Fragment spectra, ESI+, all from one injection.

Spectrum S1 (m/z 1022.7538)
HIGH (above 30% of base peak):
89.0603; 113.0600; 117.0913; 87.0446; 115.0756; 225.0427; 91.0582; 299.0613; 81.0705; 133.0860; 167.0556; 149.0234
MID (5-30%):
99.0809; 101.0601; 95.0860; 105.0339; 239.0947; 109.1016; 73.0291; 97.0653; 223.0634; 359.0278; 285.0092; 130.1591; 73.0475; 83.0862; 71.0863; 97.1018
Best ion formula, uncertain: C51H108NO18+. The call may need more than this one scan. Confidence 0.56. Eluted at 3676 s.
Fragment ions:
- 71.0863: C5H11+
- 73.0291: C3H5O2+
- 81.0705: C6H9+
- 83.0862: C6H11+
- 87.0446: C4H7O2+
- 89.0603: C4H9O2+
- 95.0860: C7H11+
- 97.0653: C6H9O+
- 97.1018: C7H13+
- 99.0809: C6H11O+
- 101.0601: C5H9O2+
- 105.0339: C7H5O+
- 109.1016: C8H13+
- 113.0600: C6H9O2+
- 115.0756: C6H11O2+
- 117.0913: C6H13O2+
- 167.0556: C5H11O6+
- 285.0092: C7H9O12+

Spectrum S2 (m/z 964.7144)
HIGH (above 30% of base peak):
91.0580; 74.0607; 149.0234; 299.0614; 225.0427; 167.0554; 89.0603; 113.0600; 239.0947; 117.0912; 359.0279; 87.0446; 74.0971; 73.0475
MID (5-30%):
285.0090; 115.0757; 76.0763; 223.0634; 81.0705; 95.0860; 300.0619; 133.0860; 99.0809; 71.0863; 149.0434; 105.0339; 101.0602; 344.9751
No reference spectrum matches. No confident formula. Small ions: 89.0603 C4H9O2+, 87.0446 C4H7O2+, 81.0705 C6H9+, 76.0763 C3H10NO+, 74.0971 C4H12N+, 74.0607 C3H8NO+, 71.0863 C5H11+. Eluted at 3677 s.

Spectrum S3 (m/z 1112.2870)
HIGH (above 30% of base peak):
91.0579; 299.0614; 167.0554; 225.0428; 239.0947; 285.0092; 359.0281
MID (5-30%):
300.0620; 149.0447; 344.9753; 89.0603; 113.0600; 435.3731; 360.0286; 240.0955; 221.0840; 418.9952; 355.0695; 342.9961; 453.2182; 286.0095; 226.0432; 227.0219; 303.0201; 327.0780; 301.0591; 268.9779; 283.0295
Likely siloxane background ion. Confidence 0.95. Eluted at 3680 s.

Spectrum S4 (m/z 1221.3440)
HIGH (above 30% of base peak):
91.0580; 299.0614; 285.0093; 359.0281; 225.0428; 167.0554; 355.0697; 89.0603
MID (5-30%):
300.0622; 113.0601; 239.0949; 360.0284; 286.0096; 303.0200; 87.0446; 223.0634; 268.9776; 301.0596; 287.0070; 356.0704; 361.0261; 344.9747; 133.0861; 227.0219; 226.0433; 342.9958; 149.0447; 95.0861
Likely siloxane background ion. Confidence 0.95. Eluted at 3680 s.

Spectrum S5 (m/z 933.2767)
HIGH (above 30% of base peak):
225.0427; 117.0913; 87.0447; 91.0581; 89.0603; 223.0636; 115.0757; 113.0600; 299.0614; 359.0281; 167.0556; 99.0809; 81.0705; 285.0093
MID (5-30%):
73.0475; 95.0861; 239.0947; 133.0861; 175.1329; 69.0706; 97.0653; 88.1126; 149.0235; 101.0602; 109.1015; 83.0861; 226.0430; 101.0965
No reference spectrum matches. No confident formula. Small ions: 89.0603 C4H9O2+, 88.1126 C5H14N+, 87.0447 C4H7O2+, 83.0861 C6H11+, 69.0706 C5H9+. Eluted at 3684 s.

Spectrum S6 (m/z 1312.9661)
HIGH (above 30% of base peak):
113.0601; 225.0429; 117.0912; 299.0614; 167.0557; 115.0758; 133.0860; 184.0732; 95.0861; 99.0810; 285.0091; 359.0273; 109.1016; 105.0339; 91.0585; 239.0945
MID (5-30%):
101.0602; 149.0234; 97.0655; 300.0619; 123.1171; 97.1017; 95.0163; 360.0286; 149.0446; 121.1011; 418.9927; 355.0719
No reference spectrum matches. No confident formula. Small ions: 97.1017 C7H13+. Eluted at 3687 s.

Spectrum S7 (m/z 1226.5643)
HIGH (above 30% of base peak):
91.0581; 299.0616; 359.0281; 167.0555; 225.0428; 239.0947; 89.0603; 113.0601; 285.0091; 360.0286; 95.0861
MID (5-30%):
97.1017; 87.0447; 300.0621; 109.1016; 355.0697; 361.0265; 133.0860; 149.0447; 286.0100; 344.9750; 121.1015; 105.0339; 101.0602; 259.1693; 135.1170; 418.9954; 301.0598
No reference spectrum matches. No confident formula. Small ions: 97.1017 C7H13+, 89.0603 C4H9O2+, 87.0447 C4H7O2+. Eluted at 3688 s.

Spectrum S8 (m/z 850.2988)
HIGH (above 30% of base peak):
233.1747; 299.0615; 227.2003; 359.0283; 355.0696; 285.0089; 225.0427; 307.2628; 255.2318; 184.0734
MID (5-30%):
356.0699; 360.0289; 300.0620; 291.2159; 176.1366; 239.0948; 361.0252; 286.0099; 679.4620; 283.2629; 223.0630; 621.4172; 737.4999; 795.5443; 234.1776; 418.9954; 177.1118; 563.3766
Likely siloxane background ion. Confidence 0.95. Eluted at 3688 s.

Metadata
Sample origin: Theonella swinhoei
Instrument: Q Exactive
Study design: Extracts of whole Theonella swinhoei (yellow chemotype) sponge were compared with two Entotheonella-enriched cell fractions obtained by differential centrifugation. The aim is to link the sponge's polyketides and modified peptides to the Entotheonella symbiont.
Strain: yellow chemotype
Dataset: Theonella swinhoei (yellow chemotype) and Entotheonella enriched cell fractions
